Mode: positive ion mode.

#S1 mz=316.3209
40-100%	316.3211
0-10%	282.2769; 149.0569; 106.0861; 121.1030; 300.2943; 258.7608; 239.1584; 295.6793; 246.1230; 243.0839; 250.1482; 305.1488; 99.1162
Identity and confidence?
Ion formula probably C19H42NO2+. Retention 6.3 min.

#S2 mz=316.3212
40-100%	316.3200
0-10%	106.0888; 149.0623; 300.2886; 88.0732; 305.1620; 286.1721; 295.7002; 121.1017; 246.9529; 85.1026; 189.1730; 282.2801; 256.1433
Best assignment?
Ion formula probably C19H42NO2+. Retention 6.4 min.

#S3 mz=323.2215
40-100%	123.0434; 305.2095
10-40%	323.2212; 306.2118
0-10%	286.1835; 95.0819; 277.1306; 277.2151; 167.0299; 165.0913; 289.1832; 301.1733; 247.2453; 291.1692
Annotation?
Likely formula C19H30O4 ([M+H]+, ion C19H31O4+). Retention 6.4 min.
Peak assignments: 123.0434 = C7H7O2+; 165.0913 = C10H13O2+ (C9H18O2 lost); 277.2151 = C18H29O2+ (CH2O2 lost); 305.2095 = C19H29O3+ (H2O lost); 323.2212 = precursor

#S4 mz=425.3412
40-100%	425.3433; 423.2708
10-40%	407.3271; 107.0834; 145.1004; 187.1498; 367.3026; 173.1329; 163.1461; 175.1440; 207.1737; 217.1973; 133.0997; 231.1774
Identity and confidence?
Ion formula probably C29H45O2+. Retention 6.4 min.

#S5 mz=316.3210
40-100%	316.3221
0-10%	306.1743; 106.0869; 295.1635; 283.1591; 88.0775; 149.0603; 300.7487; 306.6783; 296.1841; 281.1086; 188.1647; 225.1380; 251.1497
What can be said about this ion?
Ion formula probably C19H42NO2+. A better scan would help confirm this. Retention 6.5 min.

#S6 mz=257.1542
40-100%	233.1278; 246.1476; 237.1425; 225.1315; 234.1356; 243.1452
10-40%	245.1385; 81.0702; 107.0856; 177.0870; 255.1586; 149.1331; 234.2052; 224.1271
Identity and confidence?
Small ions: 149.1331 C11H17+, 107.0856 C8H11+, 81.0702 C6H9+. Retention 6.5 min.

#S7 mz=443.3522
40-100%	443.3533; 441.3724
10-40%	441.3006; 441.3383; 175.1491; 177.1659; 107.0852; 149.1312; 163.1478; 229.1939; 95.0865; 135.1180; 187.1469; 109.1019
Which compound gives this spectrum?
The ion is C29H47O3+. Retention 6.5 min.

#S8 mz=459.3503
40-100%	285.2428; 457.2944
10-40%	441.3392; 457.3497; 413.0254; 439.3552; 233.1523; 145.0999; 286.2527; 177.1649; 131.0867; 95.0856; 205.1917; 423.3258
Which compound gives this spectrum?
Ion formula probably C29H47O4+. A better scan would help confirm this. Retention 6.5 min.
Peak assignments: 95.0856 = C7H11+; 131.0867 = C10H11+; 177.1649 = C13H21+; 233.1523 = C15H21O2+; 285.2428 = C17H33O3+ (C12H14O lost); 423.3258 = C29H43O2+ (2 H2O lost); 441.3392 = C29H45O3+ (H2O lost)

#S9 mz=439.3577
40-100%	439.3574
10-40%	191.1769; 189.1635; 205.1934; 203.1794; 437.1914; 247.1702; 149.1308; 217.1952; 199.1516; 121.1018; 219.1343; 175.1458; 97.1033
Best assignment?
The ion is C30H47O2+. Retention 6.6 min.

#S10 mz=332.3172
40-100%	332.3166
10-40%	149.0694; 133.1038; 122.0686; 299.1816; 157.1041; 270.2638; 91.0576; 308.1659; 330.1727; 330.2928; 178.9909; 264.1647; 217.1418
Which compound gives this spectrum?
Ion formula probably C19H42NO3+. A better scan would help confirm this. Some main peaks are unassigned, so the spectrum may be mixed. Retention 6.6 min.

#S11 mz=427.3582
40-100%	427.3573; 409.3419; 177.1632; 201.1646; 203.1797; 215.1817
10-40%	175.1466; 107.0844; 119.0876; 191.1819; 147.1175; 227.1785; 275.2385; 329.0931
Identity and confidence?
The ion is C29H47O2+. Retention 6.6 min.

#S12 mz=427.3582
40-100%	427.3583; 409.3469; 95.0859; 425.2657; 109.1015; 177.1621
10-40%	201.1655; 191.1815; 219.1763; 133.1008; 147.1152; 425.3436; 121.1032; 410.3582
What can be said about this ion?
Likely formula C29H46O2 ([M+H]+, ion C29H47O2+). Retention 6.6 min.

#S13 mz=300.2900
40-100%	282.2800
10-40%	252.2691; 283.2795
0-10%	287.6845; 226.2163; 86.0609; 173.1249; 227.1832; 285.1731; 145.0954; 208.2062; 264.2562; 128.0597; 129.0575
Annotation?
Likely formula C18H37NO2 ([M+H]+, ion C18H38NO2+). Retention 6.7 min.
Peak assignments: 86.0609 = C4H8NO+; 226.2163 = C14H28NO+ (C4H10O lost); 252.2691 = C17H34N+ (CH4O2 lost); 282.2800 = C18H36NO+ (H2O lost)

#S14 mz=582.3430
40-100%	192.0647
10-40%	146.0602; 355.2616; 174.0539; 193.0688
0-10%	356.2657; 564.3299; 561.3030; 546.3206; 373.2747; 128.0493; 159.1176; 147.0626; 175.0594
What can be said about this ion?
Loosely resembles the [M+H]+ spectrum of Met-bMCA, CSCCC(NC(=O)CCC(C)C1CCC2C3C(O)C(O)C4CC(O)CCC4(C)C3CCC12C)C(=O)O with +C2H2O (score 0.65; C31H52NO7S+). Retention 6.7 min.

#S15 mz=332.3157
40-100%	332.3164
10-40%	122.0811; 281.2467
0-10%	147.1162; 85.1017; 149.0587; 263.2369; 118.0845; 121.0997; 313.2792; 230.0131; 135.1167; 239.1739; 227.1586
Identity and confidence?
Ion formula probably C19H42NO3+. A better scan would help confirm this. Retention 6.7 min.

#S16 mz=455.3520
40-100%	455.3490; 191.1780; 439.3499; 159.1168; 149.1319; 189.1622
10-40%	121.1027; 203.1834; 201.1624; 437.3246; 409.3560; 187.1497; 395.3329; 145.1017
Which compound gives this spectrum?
The ion is C30H47O3+. Retention 6.7 min.

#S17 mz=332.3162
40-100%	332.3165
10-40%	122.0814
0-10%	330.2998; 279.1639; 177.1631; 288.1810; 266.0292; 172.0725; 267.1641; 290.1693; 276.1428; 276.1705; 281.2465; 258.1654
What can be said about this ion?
Ion formula probably C19H42NO3+. Retention 6.7 min.

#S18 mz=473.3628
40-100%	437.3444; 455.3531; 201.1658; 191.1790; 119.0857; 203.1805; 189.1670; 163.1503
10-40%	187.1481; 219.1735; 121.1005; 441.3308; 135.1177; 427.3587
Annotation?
The ion is C30H49O4+. Retention 6.7 min.

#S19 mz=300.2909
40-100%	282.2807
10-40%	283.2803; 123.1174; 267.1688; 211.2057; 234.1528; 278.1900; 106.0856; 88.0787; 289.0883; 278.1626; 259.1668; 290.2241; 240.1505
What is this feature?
The ion is C18H38NO2+. Retention 6.7 min.

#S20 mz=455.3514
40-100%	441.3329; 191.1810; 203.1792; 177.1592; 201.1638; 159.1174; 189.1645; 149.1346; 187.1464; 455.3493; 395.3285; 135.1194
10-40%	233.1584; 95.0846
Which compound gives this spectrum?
The ion is C30H47O3+. Retention 6.7 min.
Candidates for C30H46O3 [M+H]+, with the chance of each: 0.07 Betulonic acid, C=C(C)C1CCC2(C(=O)O)CCC3(C)C(CCC4C5(C)CCC(=O)C(C)(C)C5CCC43C)C12; 0.03 COC(=O)C12CCC(C)=CC1C1=CCC3C4(C)CCC(O)C(C)(C)C4CCC3(C)C1(C)CC2; 0.90 other
Peak assignments: 95.0846 = C7H11+; 159.1174 = C12H15+; 189.1645 = C14H21+; 191.1810 = C14H23+; 201.1638 = C15H21+; 203.1792 = C15H23+; 395.3285 = C28H43O+ (C2H4O2 lost); 455.3493 = precursor

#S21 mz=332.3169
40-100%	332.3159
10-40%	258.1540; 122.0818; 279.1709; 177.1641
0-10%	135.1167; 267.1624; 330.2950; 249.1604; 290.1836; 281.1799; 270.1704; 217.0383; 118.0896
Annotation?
Ion formula probably C19H42NO3+. A better scan would help confirm this. Retention 6.7 min.

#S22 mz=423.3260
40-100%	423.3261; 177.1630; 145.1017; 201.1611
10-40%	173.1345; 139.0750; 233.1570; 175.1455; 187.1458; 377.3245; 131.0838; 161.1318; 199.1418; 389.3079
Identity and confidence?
The ion is C29H43O2+. Retention 6.7 min.

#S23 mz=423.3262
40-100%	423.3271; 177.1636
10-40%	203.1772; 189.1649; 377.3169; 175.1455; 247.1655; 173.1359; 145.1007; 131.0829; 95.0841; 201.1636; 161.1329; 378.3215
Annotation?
The ion is C29H43O2+. A better scan would help confirm this. Retention 6.7 min.

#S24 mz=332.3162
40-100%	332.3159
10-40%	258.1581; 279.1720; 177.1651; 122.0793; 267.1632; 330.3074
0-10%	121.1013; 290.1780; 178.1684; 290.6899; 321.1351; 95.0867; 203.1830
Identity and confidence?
Ion formula probably C19H42NO3+. A better scan would help confirm this. Retention 6.7 min.

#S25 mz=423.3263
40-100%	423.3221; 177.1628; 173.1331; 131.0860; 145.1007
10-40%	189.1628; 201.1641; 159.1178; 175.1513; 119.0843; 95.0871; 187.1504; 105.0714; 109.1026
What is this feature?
Small ions: 173.1331 C13H17+, 159.1178 C12H15+, 131.0860 C10H11+, 109.1026 C8H13+. Retention 6.8 min.

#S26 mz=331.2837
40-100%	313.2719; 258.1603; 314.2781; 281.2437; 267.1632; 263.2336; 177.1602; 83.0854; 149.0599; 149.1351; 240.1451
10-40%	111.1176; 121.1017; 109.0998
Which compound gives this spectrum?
Ion formula probably C19H39O4+. Some main peaks are unassigned, so the spectrum may be mixed. Retention 6.8 min.

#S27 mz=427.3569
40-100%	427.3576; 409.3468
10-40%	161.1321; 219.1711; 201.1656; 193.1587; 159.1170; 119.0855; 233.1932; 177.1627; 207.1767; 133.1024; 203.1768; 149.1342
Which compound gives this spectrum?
Likely formula C29H46O2 ([M+H]+, ion C29H47O2+). Retention 6.8 min.
Peak assignments: 119.0855 = C9H11+; 133.1024 = C10H13+; 159.1170 = C12H15+; 161.1321 = C12H17+; 177.1627 = C13H21+; 193.1587 = C13H21O+; 201.1656 = C15H21+; 409.3468 = C29H45O+ (H2O lost); 427.3576 = precursor

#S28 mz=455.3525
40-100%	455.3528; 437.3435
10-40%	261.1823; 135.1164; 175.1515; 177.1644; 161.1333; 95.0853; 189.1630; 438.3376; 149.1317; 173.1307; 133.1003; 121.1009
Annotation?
Likely formula C30H46O3 ([M+H]+, ion C30H47O3+). Class: Prenol lipids. Retention 6.8 min.
Peak assignments: 95.0853 = C7H11+; 121.1009 = C9H13+; 133.1003 = C10H13+; 135.1164 = C10H15+; 149.1317 = C11H17+; 161.1333 = C12H17+; 177.1644 = C13H21+; 189.1630 = C14H21+; 437.3435 = C30H45O2+ (H2O lost); 455.3528 = precursor

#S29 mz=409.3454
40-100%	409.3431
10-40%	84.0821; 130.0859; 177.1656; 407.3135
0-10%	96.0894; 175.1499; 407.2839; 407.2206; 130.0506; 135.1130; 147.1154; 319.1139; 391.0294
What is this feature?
Ion formula probably C24H45N2O3+. A better scan would help confirm this. Retention 6.8 min.

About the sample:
Source: Mus musculus
MS platform: Bruker impact HD (Q-TOF)
Preparation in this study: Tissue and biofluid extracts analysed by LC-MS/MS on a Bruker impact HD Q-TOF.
Run details: time: embryonic day 17.5; treatment: poly(I:C) (maternal immune stimulation)
Dataset: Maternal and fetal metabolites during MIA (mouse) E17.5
Keywords: Microbiome, pregnancy, fetomaternal
Accession: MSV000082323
